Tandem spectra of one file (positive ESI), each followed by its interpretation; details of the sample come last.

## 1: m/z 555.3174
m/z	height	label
555.3199	0.37	precursor
537.3024	0.24
421.2137	0.06
413.3318	0.04
225.0908	0.13	C15H13O2+
171.1492	0.06	C9H19N2O+
155.1180	0.07	C8H15N2O+
100.0756	1.00	C5H10NO+
Ion formula probably C30H43N4O6+. This scan alone may not settle the call. Elutes at 2.5 min.

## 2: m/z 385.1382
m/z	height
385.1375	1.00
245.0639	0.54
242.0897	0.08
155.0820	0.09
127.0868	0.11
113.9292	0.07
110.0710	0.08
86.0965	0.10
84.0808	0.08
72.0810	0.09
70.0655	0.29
Low-mass fragments fit 127.0868 C6H11N2O+, 110.0710 C5H8N3+, 86.0965 C5H12N+, 84.0808 C5H10N+, 72.0810 C4H10N+, 70.0655 C4H8N+. Formula: undetermined. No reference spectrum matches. Elutes at 2.5 min.

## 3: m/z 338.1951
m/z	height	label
338.1960	1.00	precursor
276.1956	0.05	C17H26NO2+
238.1450	0.07
237.1239	0.05
220.1327	0.06	C13H18NO2+
129.1021	0.04
116.0702	0.03	C5H10NO2+
101.0597	0.05	C5H9O2+
86.0966	0.11	C5H12N+
84.0808	0.13	C5H10N+
84.0116	0.03
78.8698	0.03
72.0810	0.03	C4H10N+
70.0655	0.04	C4H8N+
55.0546	0.05	C4H7+
Ion formula probably C18H28NO5+. This scan alone may not settle the call. Elutes at 2.5 min.
Structure candidates for C18H27NO5 [M+H]+, most likely first: Neosarranicine, CC=C(C)C(=O)OC1CCN2CCC(COC(=O)C(=CC)CO)C12 (0.14); 3,6-tigloyloxy-7-hydroxytropane, CC=C(C)C(=O)OC1CC2C(O)C(OC(=O)C(C)=CC)C(C1)N2C (0.06); other (0.80)

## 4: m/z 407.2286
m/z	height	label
407.2292	1.00	precursor
389.2450	0.10
361.2213	0.47
346.2176	0.07
328.2054	0.07
181.7829	0.08
134.0812	0.07	C5H12NO3+
129.1024	0.23	C6H13N2O+
105.0596	0.06
86.0965	0.24	C5H12N+
84.0807	0.46	C5H10N+
84.0446	0.06	C4H6NO+
72.0812	0.10	C4H10N+
70.0655	0.11	C4H8N+
68.9631	0.07
Ion formula probably C20H31N4O5+. The call may need more than this one scan. Elutes at 2.5 min.
Structure candidates for C20H30N4O5 [M+H]+, most likely first: Ile-Gln-Phe, CCC(C)C(N)C(=O)NC(CCC(N)=O)C(=O)NC(Cc1ccccc1)C(=O)O (0.22); Leu-Gln-Phe, CC(C)CC(N)C(=O)NC(CCC(N)=O)C(=O)NC(Cc1ccccc1)C(=O)O (0.07); other (0.71)

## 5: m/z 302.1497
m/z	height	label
285.1227	0.39	C16H17N2O3+
201.1988	0.06
180.1527	0.04
170.0599	0.25	C11H8NO+
166.0599	0.05
160.8629	0.04
159.0917	1.00	C10H11N2+
156.1385	0.07
144.0807	0.07	C10H10N+
142.1223	0.36	C8H16NO+
132.0806	0.22	C9H10N+
130.0653	0.09	C9H8N+
116.0704	0.10	C5H10NO2+
114.0548	0.10	C5H8NO2+
86.0962	0.08	C5H12N+
84.0809	0.10	C5H10N+
72.0813	0.04	C4H10N+
70.0653	0.37	C4H8N+
Likely trp-pro, NC(Cc1c[nH]c2ccccc12)C(=O)N1CCCC1C(=O)O or a close isomer (C16H19N3O3, [M+H]+). Class: Carboxylic acids and derivatives. Elutes at 2.5 min.
Structure candidates for C16H19N3O3 [M+H]+, most likely first: trp-pro, NC(Cc1c[nH]c2ccccc12)C(=O)N1CCCC1C(=O)O (0.80); other (0.20)

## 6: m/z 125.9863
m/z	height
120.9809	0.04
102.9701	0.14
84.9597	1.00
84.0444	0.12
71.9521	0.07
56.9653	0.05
Probably not a sample metabolite as such: calcium adduct ion, CaC3H4NO2+. Elutes at 2.5 min.

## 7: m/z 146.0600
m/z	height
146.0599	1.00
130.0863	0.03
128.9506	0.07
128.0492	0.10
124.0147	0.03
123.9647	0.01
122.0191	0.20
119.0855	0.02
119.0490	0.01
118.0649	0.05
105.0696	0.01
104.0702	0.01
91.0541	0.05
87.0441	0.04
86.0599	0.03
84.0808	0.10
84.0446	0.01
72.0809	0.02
The ion is C9H8NO+. Elutes at 2.6 min.

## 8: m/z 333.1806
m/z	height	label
333.1805	1.00	precursor
294.1358	0.03
233.1284	0.15	C13H17N2O2+
192.9882	0.03
190.1223	0.18	C12H16NO+
146.0448	0.03	C5H8NO4+
133.0757	0.03	C8H9N2+
116.0710	0.03	C5H10NO2+
86.0967	0.04	C5H12N+
84.0807	0.05	C5H10N+
84.0450	0.03	C4H6NO+
72.0810	0.03	C4H10N+
70.0655	0.03	C4H8N+
60.0837	0.03
C18H25N2O4+; most likely C18H24N2O4 as [M+H]+. No structure assigned. Elutes at 2.6 min.

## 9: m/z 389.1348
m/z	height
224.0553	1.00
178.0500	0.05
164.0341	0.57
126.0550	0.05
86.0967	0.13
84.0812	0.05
Low-mass fragments fit 126.0550 C6H8NO2+, 86.0967 C5H12N+, 84.0812 C5H10N+. Tentative formulas, best first: C19H21N2O7+ (score 0.28, explains 86%). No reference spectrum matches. Elutes at 2.6 min.

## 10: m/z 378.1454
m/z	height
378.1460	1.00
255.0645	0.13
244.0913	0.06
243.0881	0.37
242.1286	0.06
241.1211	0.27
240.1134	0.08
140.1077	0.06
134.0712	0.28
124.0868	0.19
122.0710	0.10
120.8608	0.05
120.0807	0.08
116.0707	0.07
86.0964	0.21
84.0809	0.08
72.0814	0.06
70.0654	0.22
Low-mass fragments fit 134.0712 C7H8N3+, 124.0868 C6H10N3+, 122.0710 C6H8N3+, 120.0807 C8H10N+, 116.0707 C5H10NO2+, 86.0964 C5H12N+, 84.0809 C5H10N+, 72.0814 C4H10N+, 70.0654 C4H8N+. Formula: undetermined. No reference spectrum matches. Elutes at 2.6 min.

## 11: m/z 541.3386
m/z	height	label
541.3383	0.58	precursor
406.1501	0.05
248.1286	0.11	C14H18NO3+
192.0749	0.07
191.0698	1.00	C11H11O3+
151.0754	0.06	C9H11O2+
129.1384	0.25	C7H17N2+
112.1120	0.29	C7H14N+
84.0808	0.12	C5H10N+
72.0811	0.06	C4H10N+
70.0656	0.09	C4H8N+
56.0657	0.04
C30H45N4O5+; most likely C30H44N4O5 as [M+H]+. No structure assigned. This scan alone may not settle the call. Elutes at 2.6 min.

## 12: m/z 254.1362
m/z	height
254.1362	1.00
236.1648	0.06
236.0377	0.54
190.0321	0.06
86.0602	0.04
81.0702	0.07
The ion is C11H21NNaO4+. This ion alone may not settle the call. Elutes at 2.6 min.

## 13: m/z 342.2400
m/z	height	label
342.2355	0.08	precursor
306.9584	0.06
246.1426	0.07
227.1751	0.39	C12H23N2O2+
210.1485	0.87	C12H20NO2+
199.1800	0.14	C11H23N2O+
129.1021	0.10	C6H13N2O+
126.8468	0.07
116.0706	1.00	C5H10NO2+
114.0912	0.26	C6H12NO+
96.0806	0.10	C6H10N+
86.0966	0.71	C5H12N+
84.0809	0.31	C5H10N+
70.0655	0.28	C4H8N+
C17H32N3O4+; most likely C17H31N3O4 as [M+H]+. No structure assigned. Elutes at 2.6 min.

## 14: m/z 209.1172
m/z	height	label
209.1151	0.48	precursor
191.1064	0.59	C12H15O2+
173.0956	0.05	C12H13O+
167.1066	0.20	C10H15O2+
163.1116	0.58	C11H15O+
149.0960	1.00	C10H13O+
147.0806	0.07	C10H11O+
145.1011	0.54	C11H13+
135.1167	0.37	C10H15+
131.0855	0.41	C10H11+
121.1011	0.34	C9H13+
119.0854	0.10	C9H11+
107.0853	0.16	C8H11+
93.0700	0.10	C7H9+
79.0543	0.05	C6H7+
67.0546	0.10	C5H7+
Tentatively 12-hydroxyjasmonic acid, O=C(O)CC1CCC(=O)C1CC=CCCO or a related isomer (C12H18O4, [M+H-H2O]+). Elutes at 2.7 min.
Structure candidates for C12H18O4 [M+H-H2O]+, most likely first: 12-hydroxyjasmonic acid, O=C(O)CC1CCC(=O)C1CC=CCCO (0.22); 4'-hydroxyjasmonic acid, CC(O)C=CCC1C(=O)CCC1CC(=O)O (0.06); other (0.72)

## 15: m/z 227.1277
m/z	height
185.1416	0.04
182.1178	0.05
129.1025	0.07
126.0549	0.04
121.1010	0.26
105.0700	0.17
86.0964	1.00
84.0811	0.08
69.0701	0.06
Low-mass fragments fit 121.1010 C9H13+, 105.0700 C8H9+, 86.0964 C5H12N+, 84.0811 C5H10N+, 69.0701 C5H9+. Formula: undetermined. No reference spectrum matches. Elutes at 2.7 min.

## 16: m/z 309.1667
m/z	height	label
309.1632	0.15
291.1577	0.14	C15H24NaO4+
290.1749	0.07
274.1508	0.09
273.1480	0.23
255.1377	0.10
175.0757	0.13
165.0544	0.15	C9H9O3+
163.0751	0.37	C10H11O2+
161.0594	0.07	C10H9O2+
150.0912	0.11
150.0630	0.16
149.0596	1.00	C9H9O2+
147.0437	0.09	C9H7O2+
145.0642	0.07	C10H9O+
137.0601	0.12	C8H9O2+
131.0487	0.12	C9H7O+
123.0439	0.10	C7H7O2+
Ion formula probably C15H26NaO5+. This ion alone may not settle the call. Elutes at 2.7 min.

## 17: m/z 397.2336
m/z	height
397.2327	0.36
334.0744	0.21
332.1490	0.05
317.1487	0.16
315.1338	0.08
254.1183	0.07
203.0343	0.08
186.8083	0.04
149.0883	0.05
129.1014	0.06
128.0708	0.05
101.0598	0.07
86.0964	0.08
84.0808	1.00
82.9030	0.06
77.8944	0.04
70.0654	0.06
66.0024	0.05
Low-mass fragments fit 101.0598 C5H9O2+, 86.0964 C5H12N+, 84.0808 C5H10N+, 70.0654 C4H8N+. Tentative formulas, best first: C20H33N2O6+ (score 0.09, explains 57%). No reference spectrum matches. Elutes at 2.7 min.

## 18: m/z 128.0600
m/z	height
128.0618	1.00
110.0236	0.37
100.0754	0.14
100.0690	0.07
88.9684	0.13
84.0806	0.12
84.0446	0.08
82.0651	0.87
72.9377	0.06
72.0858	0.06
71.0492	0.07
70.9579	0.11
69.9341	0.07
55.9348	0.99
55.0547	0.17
Low-mass fragments fit 84.0446 C4H6NO+, 82.0651 C5H8N+, 71.0492 C4H7O+, 55.0547 C4H7+. Formula: undetermined. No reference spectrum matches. Elutes at 2.8 min.

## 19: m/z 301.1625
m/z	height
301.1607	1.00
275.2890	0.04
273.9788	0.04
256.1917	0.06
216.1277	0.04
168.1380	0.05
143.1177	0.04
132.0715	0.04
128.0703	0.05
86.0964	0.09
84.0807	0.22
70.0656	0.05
Low-mass fragments fit 143.1177 C7H15N2O+, 128.0703 C6H10NO2+, 86.0964 C5H12N+, 84.0807 C5H10N+, 70.0656 C4H8N+. Formula: undetermined. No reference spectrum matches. Elutes at 2.8 min.

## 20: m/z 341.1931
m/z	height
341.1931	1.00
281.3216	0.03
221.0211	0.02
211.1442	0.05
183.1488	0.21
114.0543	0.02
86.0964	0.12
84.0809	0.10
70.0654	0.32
Low-mass fragments fit 114.0543 C5H8NO2+, 86.0964 C5H12N+, 84.0809 C5H10N+, 70.0654 C4H8N+. Formula: undetermined. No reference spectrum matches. Elutes at 2.8 min.

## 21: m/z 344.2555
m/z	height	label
245.1867	0.05	C12H25N2O3+
213.1598	0.23	C11H21N2O2+
199.1806	0.05	C11H23N2O+
185.1646	0.57	C10H21N2O+
86.0964	1.00	C5H12N+
84.0808	0.10	C5H10N+
72.0809	0.41	C4H10N+
70.0654	0.15	C4H8N+
Tentatively Val-Leu-Ile, CCC(C)C(NC(=O)C(CC(C)C)NC(=O)C(N)C(C)C)C(=O)O or a related isomer (C17H33N3O4, [M+H]+). Class: Polypeptides. Elutes at 2.8 min.
Structure candidates for C17H33N3O4 [M+H]+, most likely first: Val-Ile-Ile, CCC(C)C(NC(=O)C(NC(=O)C(N)C(C)C)C(C)CC)C(=O)O (0.06); Val-Ile-Leu, CCC(C)C(NC(=O)C(N)C(C)C)C(=O)NC(CC(C)C)C(=O)O (0.04); Val-Leu-Ile, CCC(C)C(NC(=O)C(CC(C)C)NC(=O)C(N)C(C)C)C(=O)O (0.03); other (0.87)

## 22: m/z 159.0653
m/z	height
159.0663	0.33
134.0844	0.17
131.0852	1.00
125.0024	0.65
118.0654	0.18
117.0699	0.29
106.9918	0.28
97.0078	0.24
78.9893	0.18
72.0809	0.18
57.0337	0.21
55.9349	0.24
Ion formula probably C7H11O4+. This scan alone may not settle the call. Elutes at 2.8 min.

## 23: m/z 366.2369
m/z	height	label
366.2361	1.00	precursor
253.1525	0.35	C11H22N2NaO3+
214.9716	0.03
183.8220	0.03
171.1490	0.03	C9H19N2O+
164.0676	0.11	C7H11NNaO2+
154.0838	0.15	C6H13NNaO2+
138.1541	0.03
138.0550	0.05	C7H8NO2+
137.0456	0.04
134.0268	0.07
125.0155	0.03
116.0701	0.04	C5H10NO2+
86.0965	0.05	C5H12N+
85.9420	0.03
84.0810	0.06	C5H10N+
72.0811	0.11	C4H10N+
Ion formula probably C17H33N3NaO4+. Elutes at 2.8 min.

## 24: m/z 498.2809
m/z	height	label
498.2810	1.00	precursor
472.7436	0.06
452.2762	0.08	C23H38N3O6+
313.1156	0.06	C14H19NO7+•
307.6774	0.05
231.9137	0.06
156.0769	0.12	C6H10N3O2+
110.0713	0.30	C5H8N3+
109.0753	0.05	C6H9N2+
108.9389	0.04
86.0962	0.08	C5H12N+
84.1066	0.05
84.0809	0.07	C5H10N+
72.0811	0.05	C4H10N+
70.0656	0.07	C4H8N+
66.9488	0.05
58.9915	0.05
Ion formula probably C24H40N3O8+. Class: Carboxylic acids and derivatives. This scan alone may not settle the call. Elutes at 2.8 min.

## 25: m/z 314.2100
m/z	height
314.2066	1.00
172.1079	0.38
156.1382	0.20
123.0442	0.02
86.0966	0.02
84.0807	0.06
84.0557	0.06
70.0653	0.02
Low-mass fragments fit 156.1382 C9H18NO+, 123.0442 C7H7O2+, 84.0807 C5H10N+, 84.0557 C3H6N3+, 70.0653 C4H8N+. Formula: undetermined. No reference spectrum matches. Elutes at 2.8 min.

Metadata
Organism or sample type: Mus musculus
Acquired on: Q Exactive
Preparation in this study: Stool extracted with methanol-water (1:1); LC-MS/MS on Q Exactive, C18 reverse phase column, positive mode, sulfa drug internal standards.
Sample: strain: C57BL/6N; latitude and longitude as deposited: 42.06 N, 87.67 W; extract: methanol-water (1:1); sleep: ad libitum; method: C18 reverse phase, positive mode, Q Exactive; time: pre sleep deprivation; treatment: BBS (control); material: stool
Data set: ONR Primary - Stool
Keywords: sleep, GNPS, ONR, Stool, Metabolomics
MassIVE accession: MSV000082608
